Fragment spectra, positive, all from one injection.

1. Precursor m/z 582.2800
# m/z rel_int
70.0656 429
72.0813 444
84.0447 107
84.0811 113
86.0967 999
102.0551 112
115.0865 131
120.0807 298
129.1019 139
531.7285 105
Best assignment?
Fragments with one fitting formula: 120.0807 C8H10N+, 115.0865 C5H11N2O+, 102.0551 C4H8NO2+, 86.0967 C5H12N+, 84.0811 C5H10N+, 84.0447 C4H6NO+, 72.0813 C4H10N+, 70.0656 C4H8N+. No confident formula. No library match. Retention 568 s.

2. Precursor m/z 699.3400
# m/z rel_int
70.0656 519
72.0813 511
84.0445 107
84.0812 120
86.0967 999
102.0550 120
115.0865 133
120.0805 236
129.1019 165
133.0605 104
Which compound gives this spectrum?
Fragments with one fitting formula: 120.0805 C8H10N+, 115.0865 C5H11N2O+, 102.0550 C4H8NO2+, 86.0967 C5H12N+, 84.0812 C5H10N+, 84.0445 C4H6NO+, 72.0813 C4H10N+, 70.0656 C4H8N+. No confident formula. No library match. Retention 568 s.

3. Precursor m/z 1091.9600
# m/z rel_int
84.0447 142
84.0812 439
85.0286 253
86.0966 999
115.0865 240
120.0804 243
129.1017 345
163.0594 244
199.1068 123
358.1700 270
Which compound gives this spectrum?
Fragments with one fitting formula: 120.0804 C8H10N+, 115.0865 C5H11N2O+, 86.0966 C5H12N+, 85.0286 C4H5O2+, 84.0812 C5H10N+, 84.0447 C4H6NO+. No confident formula. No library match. Retention 567 s.

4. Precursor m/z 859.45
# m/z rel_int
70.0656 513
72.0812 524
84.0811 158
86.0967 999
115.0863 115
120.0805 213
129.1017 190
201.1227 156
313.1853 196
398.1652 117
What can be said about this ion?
Fragments with one fitting formula: 120.0805 C8H10N+, 115.0863 C5H11N2O+, 86.0967 C5H12N+, 84.0811 C5H10N+, 72.0812 C4H10N+, 70.0656 C4H8N+. No confident formula. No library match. Retention 570 s.

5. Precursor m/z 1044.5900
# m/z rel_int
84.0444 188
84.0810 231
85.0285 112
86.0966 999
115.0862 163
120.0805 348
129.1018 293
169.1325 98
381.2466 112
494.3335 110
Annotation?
Fragments with one fitting formula: 120.0805 C8H10N+, 115.0862 C5H11N2O+, 86.0966 C5H12N+, 85.0285 C4H5O2+, 84.0810 C5H10N+, 84.0444 C4H6NO+. No confident formula. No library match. Retention 567 s.

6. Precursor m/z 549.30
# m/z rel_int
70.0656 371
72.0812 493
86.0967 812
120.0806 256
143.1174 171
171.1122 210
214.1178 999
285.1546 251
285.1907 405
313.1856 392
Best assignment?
Fragments with one fitting formula: 120.0806 C8H10N+, 86.0967 C5H12N+, 72.0812 C4H10N+, 70.0656 C4H8N+. No confident formula. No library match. Retention 566 s.

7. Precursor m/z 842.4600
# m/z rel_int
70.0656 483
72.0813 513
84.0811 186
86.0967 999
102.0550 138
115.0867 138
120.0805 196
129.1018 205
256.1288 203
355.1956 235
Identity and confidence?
Fragments with one fitting formula: 120.0805 C8H10N+, 115.0867 C5H11N2O+, 102.0550 C4H8NO2+, 86.0967 C5H12N+, 84.0811 C5H10N+, 72.0813 C4H10N+, 70.0656 C4H8N+. No confident formula. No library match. Retention 570 s.

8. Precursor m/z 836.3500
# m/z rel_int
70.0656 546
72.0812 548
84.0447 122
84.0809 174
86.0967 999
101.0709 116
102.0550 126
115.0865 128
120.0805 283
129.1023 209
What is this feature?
Fragments with one fitting formula: 120.0805 C8H10N+, 115.0865 C5H11N2O+, 102.0550 C4H8NO2+, 101.0709 C4H9N2O+, 86.0967 C5H12N+, 84.0809 C5H10N+, 84.0447 C4H6NO+, 72.0812 C4H10N+, 70.0656 C4H8N+. No confident formula. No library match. Retention 569 s.

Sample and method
Organism or sample type: Nostoc punctiforme
MS platform: Q Exactive
Preparation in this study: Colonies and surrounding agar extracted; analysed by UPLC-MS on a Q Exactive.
Genotype: pks2 knockout
Extract: agar surrounding colonies
Strain: ATCC 29133 (PCC 73102)
Study: Nostoc punctiforme ATCC 29133
